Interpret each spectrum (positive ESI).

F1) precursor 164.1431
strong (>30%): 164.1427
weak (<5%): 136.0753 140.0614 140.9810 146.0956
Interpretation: Ion formula probably C11H18N+. Observed at 224 s.

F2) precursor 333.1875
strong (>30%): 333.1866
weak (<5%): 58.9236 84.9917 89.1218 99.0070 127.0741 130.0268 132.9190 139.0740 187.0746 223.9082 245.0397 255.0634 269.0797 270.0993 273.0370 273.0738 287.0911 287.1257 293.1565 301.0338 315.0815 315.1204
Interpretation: Ion formula probably C14H30NaO7+. Another ion of the same compound would help confirm this. Observed at 224 s.

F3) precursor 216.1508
strong (>30%): 216.1510 [C12H23ClN+ (precursor)]
medium (5-30%): 134.0726 [C6H13ClN+ loss of C6H10]
weak (<5%): 83.0852 [C6H11+] 88.0753 157.0512 172.0744 184.0378 198.1271
Interpretation: Ion formula probably C12H23ClN+. Observed at 269 s.
Structure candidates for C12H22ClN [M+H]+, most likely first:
  2-(chloromethyl)-1-cyclohexylpiperidine, ClCC1CCCCN1C1CCCCC1 0.12
  something else 0.88

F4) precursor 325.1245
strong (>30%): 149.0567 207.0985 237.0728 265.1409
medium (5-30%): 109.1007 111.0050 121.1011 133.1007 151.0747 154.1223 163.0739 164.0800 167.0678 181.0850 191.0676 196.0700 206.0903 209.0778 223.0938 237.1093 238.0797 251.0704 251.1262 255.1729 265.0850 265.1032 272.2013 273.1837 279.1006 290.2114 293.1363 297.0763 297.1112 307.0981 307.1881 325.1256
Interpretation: Small ions: 151.0747 C9H11O2+, 133.1007 C10H13+, 121.1011 C9H13+, 109.1007 C8H13+. Observed at 365 s.

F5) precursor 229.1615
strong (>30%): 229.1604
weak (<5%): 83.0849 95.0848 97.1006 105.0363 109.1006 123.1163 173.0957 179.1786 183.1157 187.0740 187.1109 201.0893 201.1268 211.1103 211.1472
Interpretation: Ion formula probably C13H25OS+. This spectrum alone may not be enough to confirm it. Observed at 476 s.

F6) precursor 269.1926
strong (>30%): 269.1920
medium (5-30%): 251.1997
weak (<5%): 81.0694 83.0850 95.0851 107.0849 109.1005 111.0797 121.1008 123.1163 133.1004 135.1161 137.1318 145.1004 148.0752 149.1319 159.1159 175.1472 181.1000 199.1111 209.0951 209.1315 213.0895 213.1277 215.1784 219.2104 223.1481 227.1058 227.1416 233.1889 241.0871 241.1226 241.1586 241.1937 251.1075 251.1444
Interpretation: Small ions: 149.1319 C11H17+, 137.1318 C10H17+, 135.1161 C10H15+, 123.1163 C9H15+, 121.1008 C9H13+, 111.0797 C7H11O+, 109.1005 C8H13+, 107.0849 C8H11+, 95.0851 C7H11+, 83.0850 C6H11+, 81.0694 C6H9+. Observed at 538 s.

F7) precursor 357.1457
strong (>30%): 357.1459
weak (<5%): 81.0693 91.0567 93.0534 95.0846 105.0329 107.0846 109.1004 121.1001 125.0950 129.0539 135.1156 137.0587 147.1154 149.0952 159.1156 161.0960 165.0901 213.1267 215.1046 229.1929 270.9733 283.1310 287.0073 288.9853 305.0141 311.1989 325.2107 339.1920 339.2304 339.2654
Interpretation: Small ions: 159.1156 C12H15+, 149.0952 C10H13O+, 129.0539 C6H9O3+, 121.1001 C9H13+, 109.1004 C8H13+, 107.0846 C8H11+, 95.0846 C7H11+, 81.0693 C6H9+. Observed at 580 s.

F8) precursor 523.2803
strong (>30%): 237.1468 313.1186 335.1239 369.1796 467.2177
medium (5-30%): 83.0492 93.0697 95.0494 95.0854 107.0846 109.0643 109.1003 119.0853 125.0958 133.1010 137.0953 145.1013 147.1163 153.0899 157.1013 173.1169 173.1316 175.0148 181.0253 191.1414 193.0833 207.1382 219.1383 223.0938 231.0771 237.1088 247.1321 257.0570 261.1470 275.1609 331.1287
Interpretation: Precursor loses C4H8 to 467.2177. Small ions: 173.1316 C13H17+, 173.1169 C9H17O3+, 147.1163 C11H15+, 137.0953 C9H13O+, 133.1010 C10H13+, 125.0958 C8H13O+, 119.0853 C9H11+, 109.1003 C8H13+, 109.0643 C7H9O+, 107.0846 C8H11+, 95.0854 C7H11+, 93.0697 C7H9+, 83.0492 C5H7O+. Observed at 588 s.

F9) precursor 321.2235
strong (>30%): 321.2230 [C20H33OS+ (precursor)]
medium (5-30%): 163.0571 [C10H11S+] 191.0882 [C12H15S+]
weak (<5%): 57.0704 [C4H9+] 69.0700 [C5H9+] 71.0851 [C5H11+] 81.0697 [C6H9+] 95.0852 [C7H11+] 97.1012 [C7H13+] 107.0852 [C8H11+] 109.1008 [C8H13+] 121.1010 [C9H13+] 123.1164 [C9H15+] 135.1160 [C10H15+] 137.1323 [C10H17+] 147.1159 [C11H15+] 149.0413 [C9H9S+] 149.0954 [C10H13O+] 149.1320 [C11H17+] 151.1114 [C10H15O+] 156.1374 165.0726 [C10H13S+] 175.1478 [C13H19+] 177.0726 [C11H13S+] 179.0882 [C11H15S+] 205.1039 [C13H17S+] 219.1194 [C14H19S+] 233.1339 [C15H21S+ loss of C5H12O] 247.1493 261.1654 [C17H25S+ loss of C3H8O] 261.2199 [C18H29O+ loss of C2H4S] 271.2419 275.2002 279.1744 303.2318 303.2675
Interpretation: Ion formula probably C20H33OS+. Observed at 616 s.

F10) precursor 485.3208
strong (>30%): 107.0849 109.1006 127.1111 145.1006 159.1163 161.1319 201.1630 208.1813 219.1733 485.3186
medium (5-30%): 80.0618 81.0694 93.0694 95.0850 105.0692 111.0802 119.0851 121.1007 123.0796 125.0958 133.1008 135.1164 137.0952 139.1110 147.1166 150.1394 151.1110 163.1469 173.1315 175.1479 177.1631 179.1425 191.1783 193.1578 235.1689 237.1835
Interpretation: Formula candidates: C25H45N2O7+ 0.58. Assuming C25H45N2O7+: peaks explained: 237.1835 C15H25O2+, 235.1689 C15H23O2+, 219.1733 C15H23O+, 201.1630 C15H21+, 193.1578 C13H21O+, 191.1783 C14H23+, 179.1425 C12H19O+, 177.1631 C13H21+, 175.1479 C13H19+, 173.1315 C13H17+, 163.1469 C12H19+, 161.1319 C12H17+, 159.1163 C12H15+, 151.1110 C10H15O+, 147.1166 C11H15+, 145.1006 C11H13+, 139.1110 C9H15O+, 137.0952 C9H13O+, 135.1164 C10H15+, 133.1008 C10H13+, 127.1111 C8H15O+, 125.0958 C8H13O+, 123.0796 C8H11O+, 121.1007 C9H13+, 119.0851 C9H11+, 111.0802 C7H11O+, 109.1006 C8H13+, 107.0849 C8H11+, 105.0692 C8H9+, 95.0850 C7H11+, 93.0694 C7H9+, 81.0694 C6H9+. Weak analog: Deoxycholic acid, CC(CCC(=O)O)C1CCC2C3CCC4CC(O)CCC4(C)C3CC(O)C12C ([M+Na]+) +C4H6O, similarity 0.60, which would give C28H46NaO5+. Observed at 638 s.

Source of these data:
Source given for the study: environmental samples
Mass spectrometer: LTQ Orbitrap Elite
Material: sea spray aerosol on filter
Dataset: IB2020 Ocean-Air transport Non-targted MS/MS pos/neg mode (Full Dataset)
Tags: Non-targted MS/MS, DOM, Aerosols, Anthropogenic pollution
